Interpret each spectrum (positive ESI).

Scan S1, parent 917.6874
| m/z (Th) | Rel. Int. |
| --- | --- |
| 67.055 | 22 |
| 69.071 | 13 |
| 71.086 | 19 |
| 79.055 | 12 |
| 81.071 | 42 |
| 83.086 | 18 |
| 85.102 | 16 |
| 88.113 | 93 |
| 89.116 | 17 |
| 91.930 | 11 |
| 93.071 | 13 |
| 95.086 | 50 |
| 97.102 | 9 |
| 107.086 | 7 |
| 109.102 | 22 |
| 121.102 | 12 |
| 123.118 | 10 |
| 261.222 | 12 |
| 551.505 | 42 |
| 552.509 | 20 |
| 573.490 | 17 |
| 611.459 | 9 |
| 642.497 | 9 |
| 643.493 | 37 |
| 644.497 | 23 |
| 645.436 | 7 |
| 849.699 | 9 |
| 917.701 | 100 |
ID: Small ions: 109.102 C8H13+, 95.086 C7H11+, 88.113 C5H14N+, 81.071 C6H9+, 67.055 C5H7+. No confident formula. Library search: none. tR 952 s.

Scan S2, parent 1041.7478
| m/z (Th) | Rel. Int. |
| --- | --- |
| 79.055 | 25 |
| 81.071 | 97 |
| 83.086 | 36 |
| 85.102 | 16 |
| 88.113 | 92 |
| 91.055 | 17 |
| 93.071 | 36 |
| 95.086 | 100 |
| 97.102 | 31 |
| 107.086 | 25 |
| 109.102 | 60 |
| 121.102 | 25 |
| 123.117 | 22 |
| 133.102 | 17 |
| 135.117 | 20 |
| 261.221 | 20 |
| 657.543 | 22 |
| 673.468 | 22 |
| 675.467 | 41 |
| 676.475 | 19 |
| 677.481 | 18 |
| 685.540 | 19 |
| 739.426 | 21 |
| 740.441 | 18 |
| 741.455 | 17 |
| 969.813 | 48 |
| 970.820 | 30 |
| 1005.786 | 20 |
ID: Small ions: 109.102 C8H13+, 95.086 C7H11+, 88.113 C5H14N+, 83.086 C6H11+, 81.071 C6H9+. No confident formula. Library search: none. tR 952 s.

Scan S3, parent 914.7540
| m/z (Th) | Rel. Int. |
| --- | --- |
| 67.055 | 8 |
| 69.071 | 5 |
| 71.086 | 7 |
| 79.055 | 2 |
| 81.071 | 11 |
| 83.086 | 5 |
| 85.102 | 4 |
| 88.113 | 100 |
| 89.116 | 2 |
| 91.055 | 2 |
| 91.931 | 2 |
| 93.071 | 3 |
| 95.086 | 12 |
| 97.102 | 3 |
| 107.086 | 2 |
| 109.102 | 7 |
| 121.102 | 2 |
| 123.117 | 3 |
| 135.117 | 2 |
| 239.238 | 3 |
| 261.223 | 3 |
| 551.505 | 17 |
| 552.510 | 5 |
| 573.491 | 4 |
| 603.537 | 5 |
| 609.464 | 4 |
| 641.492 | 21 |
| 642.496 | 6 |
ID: Small ions: 95.086 C7H11+, 88.113 C5H14N+, 81.071 C6H9+, 71.086 C5H11+, 67.055 C5H7+. No confident formula. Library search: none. tR 953 s.

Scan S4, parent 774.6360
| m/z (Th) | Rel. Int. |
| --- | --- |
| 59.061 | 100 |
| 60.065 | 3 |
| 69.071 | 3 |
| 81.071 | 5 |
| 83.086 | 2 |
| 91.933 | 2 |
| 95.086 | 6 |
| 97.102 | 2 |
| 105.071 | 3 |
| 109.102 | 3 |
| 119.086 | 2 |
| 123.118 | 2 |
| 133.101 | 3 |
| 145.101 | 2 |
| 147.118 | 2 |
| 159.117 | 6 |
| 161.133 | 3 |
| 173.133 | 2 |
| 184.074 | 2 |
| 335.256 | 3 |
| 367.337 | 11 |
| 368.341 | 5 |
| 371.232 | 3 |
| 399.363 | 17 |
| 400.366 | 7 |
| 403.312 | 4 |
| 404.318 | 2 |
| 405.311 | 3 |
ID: Small ions: 159.117 C12H15+, 95.086 C7H11+, 59.061 C2H7N2+. No confident formula. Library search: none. tR 953 s.

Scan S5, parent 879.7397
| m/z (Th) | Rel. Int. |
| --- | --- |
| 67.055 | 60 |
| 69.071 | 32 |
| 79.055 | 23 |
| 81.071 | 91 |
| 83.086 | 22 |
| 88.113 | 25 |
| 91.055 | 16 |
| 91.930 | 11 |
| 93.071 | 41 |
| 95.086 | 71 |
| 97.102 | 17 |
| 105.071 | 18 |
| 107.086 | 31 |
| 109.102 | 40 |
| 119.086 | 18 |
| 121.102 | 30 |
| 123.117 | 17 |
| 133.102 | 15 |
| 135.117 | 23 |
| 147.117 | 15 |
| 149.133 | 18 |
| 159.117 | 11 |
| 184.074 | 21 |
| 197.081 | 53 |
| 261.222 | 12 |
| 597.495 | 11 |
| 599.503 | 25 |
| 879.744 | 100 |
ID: Main product ions: 95.086 C7H11+, 81.071 C6H9+. Tentative composition C57H99O6+. tR 953 s.

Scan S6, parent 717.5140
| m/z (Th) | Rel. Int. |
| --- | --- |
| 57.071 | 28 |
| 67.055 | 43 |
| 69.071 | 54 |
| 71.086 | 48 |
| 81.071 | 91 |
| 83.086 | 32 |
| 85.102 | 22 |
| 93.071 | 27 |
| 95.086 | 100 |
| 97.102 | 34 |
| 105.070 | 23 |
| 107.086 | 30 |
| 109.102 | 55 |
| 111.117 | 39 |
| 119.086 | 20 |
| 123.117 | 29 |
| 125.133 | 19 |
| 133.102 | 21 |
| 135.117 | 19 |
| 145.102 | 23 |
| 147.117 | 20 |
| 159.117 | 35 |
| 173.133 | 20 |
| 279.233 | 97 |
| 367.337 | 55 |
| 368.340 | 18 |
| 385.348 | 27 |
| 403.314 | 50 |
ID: Small ions: 109.102 C8H13+, 95.086 C7H11+, 81.071 C6H9+, 71.086 C5H11+, 69.071 C5H9+. No confident formula. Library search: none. tR 954 s.

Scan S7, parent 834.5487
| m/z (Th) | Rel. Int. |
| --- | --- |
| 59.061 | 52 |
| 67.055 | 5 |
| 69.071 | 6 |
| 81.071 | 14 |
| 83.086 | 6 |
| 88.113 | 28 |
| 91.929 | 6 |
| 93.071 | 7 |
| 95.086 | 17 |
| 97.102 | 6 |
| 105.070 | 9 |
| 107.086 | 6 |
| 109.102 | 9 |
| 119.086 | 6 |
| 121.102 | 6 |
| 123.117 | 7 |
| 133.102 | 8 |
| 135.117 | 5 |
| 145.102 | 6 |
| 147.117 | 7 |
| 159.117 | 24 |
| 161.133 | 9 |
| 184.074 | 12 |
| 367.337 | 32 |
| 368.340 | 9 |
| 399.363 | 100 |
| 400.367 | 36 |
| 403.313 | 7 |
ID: Small ions: 159.117 C12H15+, 95.086 C7H11+, 88.113 C5H14N+, 81.071 C6H9+, 59.061 C2H7N2+. No confident formula. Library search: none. tR 954 s.

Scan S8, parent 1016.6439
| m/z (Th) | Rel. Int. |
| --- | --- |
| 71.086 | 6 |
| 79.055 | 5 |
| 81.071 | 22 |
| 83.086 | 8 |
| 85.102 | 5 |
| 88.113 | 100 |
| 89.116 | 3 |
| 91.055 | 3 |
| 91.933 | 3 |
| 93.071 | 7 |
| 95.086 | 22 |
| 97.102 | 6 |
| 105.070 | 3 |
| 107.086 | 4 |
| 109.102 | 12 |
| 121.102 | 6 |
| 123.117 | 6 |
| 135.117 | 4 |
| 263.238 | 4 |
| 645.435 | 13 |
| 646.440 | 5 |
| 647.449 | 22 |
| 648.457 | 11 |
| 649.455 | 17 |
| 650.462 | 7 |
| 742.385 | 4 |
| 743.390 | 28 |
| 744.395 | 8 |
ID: Small ions: 109.102 C8H13+, 95.086 C7H11+, 88.113 C5H14N+, 83.086 C6H11+, 81.071 C6H9+. No confident formula. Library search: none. tR 955 s.

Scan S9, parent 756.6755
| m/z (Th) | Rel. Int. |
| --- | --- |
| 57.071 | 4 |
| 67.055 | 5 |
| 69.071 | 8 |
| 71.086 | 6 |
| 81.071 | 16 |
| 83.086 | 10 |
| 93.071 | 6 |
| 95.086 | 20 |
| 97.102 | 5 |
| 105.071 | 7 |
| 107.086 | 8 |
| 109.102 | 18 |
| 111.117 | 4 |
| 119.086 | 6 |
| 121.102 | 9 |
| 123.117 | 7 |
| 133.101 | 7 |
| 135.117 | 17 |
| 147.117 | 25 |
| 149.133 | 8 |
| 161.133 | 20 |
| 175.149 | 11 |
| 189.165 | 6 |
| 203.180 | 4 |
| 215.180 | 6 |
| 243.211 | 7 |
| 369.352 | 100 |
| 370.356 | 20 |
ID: Small ions: 161.133 C12H17+, 135.117 C10H15+, 109.102 C8H13+, 95.086 C7H11+, 81.071 C6H9+. Formula candidates: C45H90NO7+ 0.33. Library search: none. tR 955 s.

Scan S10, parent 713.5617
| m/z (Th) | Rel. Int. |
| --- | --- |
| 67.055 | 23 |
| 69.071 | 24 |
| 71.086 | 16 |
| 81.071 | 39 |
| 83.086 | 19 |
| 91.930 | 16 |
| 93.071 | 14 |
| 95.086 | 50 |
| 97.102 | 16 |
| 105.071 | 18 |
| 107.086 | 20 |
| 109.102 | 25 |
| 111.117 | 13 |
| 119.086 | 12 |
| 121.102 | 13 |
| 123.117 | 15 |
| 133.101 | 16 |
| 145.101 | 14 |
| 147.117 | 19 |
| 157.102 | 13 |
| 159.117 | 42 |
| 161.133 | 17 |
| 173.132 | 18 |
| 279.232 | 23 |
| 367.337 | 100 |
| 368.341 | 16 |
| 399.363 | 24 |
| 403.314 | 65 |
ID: Small ions: 109.102 C8H13+, 95.086 C7H11+, 81.071 C6H9+, 69.071 C5H9+, 67.055 C5H7+. No confident formula. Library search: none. tR 956 s.

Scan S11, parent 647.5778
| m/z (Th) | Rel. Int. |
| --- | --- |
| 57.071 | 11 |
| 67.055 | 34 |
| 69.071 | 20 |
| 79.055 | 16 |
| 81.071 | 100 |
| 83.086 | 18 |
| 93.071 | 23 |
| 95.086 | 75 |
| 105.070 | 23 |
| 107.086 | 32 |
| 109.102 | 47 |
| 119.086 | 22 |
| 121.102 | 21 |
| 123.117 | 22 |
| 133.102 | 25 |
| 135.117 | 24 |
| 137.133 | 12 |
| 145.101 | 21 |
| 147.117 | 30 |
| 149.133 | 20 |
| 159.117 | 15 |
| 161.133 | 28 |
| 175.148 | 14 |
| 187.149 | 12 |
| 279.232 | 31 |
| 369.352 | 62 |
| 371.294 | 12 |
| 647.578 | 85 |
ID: Main product ions: 95.086 C7H11+, 81.071 C6H9+. A weak lead: CE 18:3, C45H74O2, [M+H]+. tR 956 s.

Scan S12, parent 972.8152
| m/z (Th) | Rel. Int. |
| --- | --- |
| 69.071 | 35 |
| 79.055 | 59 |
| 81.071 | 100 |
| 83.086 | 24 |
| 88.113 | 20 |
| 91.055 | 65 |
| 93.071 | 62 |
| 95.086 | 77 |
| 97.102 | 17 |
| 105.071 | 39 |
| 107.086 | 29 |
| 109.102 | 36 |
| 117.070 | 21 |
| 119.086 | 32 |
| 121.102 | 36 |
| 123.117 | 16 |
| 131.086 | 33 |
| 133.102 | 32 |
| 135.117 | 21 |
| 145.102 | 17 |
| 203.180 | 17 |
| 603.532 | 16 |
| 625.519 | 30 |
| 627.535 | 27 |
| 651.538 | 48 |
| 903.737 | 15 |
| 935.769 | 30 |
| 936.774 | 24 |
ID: Small ions: 95.086 C7H11+, 93.071 C7H9+, 91.055 C7H7+, 81.071 C6H9+, 79.055 C6H7+. Commonly read as 91.055 (benzyl or tropylium), though other structures fit. No confident formula. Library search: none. tR 957 s.

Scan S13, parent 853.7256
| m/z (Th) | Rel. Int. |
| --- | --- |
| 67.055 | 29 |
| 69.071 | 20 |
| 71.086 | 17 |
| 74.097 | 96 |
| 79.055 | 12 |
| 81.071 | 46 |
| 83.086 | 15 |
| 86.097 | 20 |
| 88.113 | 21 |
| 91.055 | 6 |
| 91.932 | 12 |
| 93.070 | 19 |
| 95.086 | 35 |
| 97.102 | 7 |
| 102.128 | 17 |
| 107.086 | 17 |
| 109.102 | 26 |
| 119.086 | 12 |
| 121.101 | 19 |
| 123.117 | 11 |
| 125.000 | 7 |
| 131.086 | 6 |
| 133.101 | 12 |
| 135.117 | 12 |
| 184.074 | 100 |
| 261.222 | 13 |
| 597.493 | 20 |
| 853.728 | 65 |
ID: Small ions: 109.102 C8H13+, 95.086 C7H11+, 81.071 C6H9+, 74.097 C4H12N+, 67.055 C5H7+. No confident formula. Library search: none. tR 958 s.

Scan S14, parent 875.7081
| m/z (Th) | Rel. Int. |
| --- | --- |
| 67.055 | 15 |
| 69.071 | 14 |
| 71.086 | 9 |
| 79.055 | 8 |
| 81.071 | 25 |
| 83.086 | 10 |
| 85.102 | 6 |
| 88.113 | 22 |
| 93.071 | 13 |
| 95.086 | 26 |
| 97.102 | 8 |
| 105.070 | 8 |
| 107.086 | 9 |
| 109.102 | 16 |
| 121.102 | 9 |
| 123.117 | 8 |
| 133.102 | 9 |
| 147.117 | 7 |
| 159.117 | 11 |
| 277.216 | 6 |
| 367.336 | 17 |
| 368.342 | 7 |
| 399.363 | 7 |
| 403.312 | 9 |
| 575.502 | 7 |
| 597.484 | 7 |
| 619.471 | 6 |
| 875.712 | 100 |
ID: Tentative composition C55H96NaO6+. tR 958 s.

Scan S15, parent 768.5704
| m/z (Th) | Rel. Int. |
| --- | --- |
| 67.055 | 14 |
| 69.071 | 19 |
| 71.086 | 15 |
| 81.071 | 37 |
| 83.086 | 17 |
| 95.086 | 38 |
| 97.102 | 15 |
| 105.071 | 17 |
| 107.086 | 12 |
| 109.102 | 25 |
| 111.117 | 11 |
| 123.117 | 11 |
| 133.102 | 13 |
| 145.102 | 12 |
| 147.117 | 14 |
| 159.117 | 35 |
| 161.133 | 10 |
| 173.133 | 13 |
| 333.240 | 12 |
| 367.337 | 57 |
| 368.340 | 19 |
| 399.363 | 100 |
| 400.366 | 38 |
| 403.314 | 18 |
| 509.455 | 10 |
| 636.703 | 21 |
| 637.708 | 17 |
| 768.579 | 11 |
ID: Small ions: 159.117 C12H15+, 109.102 C8H13+, 95.086 C7H11+, 81.071 C6H9+, 69.071 C5H9+. No confident formula. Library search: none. tR 959 s.

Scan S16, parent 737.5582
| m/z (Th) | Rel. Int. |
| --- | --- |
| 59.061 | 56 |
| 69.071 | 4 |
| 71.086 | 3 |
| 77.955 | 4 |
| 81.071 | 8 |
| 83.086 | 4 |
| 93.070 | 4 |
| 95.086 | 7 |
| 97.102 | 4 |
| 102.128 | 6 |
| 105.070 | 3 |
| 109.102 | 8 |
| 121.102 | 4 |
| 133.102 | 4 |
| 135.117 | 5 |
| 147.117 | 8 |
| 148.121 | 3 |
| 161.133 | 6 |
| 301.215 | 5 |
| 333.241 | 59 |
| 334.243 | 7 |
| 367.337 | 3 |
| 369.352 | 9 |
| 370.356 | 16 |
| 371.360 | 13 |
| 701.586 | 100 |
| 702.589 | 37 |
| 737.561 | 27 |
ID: Neutral losses: HCl to 701.586. Small ions: 109.102 C8H13+, 102.128 C6H16N+, 95.086 C7H11+, 81.071 C6H9+, 59.061 C2H7N2+. No confident formula. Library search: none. tR 959 s.

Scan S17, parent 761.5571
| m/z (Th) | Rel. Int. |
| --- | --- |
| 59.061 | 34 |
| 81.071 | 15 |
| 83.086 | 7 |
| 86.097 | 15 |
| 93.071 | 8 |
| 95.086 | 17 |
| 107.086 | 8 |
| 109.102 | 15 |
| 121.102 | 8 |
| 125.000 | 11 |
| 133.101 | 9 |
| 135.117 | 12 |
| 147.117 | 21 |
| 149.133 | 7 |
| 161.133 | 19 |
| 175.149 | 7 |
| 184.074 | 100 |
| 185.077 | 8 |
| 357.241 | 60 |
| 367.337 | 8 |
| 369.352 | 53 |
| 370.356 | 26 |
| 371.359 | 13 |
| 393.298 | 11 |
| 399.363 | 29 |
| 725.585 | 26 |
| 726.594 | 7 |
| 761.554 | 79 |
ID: Neutral losses: HCl to 725.585. Small ions: 109.102 C8H13+, 95.086 C7H11+, 86.097 C5H12N+, 81.071 C6H9+, 59.061 C2H7N2+. No confident formula. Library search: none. tR 960 s.

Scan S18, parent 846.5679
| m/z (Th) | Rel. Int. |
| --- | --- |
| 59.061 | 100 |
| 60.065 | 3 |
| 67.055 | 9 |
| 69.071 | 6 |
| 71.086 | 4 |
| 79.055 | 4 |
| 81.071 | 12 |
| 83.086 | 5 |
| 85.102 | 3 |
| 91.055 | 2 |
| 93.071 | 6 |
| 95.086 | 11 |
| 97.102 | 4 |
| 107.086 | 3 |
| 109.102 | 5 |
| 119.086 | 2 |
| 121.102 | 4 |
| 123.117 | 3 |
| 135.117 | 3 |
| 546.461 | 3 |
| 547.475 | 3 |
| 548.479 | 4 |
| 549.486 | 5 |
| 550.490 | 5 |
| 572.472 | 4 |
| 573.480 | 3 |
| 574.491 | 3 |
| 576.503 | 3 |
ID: Small ions: 95.086 C7H11+, 81.071 C6H9+, 69.071 C5H9+, 67.055 C5H7+, 59.061 C2H7N2+. No confident formula. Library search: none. tR 960 s.

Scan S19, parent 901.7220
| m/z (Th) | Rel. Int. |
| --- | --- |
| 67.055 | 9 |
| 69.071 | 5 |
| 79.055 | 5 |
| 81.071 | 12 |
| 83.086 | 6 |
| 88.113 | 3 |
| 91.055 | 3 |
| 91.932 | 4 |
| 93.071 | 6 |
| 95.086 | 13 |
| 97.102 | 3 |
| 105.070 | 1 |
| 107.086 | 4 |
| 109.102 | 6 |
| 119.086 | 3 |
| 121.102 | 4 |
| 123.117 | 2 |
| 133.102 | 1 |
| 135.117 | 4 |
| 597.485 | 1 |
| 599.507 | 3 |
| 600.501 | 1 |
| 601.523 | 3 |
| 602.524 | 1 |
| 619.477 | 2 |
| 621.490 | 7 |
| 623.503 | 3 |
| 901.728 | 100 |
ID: Tentative composition C57H98NaO6+. tR 961 s.

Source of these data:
Species: Homo sapiens
Instrument: Q-Exactive
Preparation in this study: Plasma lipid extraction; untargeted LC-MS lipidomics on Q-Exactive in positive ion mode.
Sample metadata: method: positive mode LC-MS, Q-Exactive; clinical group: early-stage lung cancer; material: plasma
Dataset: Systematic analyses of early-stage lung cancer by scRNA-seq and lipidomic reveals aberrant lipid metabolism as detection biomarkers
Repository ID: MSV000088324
